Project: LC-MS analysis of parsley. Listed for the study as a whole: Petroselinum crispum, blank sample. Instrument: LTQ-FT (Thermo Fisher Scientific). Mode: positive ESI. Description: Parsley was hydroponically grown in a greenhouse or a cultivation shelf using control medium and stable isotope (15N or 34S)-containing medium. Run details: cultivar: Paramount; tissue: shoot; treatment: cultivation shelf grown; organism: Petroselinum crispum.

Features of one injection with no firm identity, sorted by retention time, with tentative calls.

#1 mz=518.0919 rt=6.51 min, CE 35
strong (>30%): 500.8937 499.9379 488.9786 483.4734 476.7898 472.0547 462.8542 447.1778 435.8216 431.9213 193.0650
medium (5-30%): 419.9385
Likely inorganic or metal-containing ion. The spectrum may be mixed.

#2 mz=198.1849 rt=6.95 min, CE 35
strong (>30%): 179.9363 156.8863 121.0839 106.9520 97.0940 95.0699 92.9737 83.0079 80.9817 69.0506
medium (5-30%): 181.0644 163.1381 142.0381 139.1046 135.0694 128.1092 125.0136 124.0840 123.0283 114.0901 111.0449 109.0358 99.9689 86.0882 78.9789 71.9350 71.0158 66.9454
Ion formula probably C12H24NO+. Much of the strong signal is not assigned to this ion. The spectrum may be mixed.

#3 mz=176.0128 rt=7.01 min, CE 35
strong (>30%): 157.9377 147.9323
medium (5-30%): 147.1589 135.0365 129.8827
Likely inorganic or metal-containing ion.
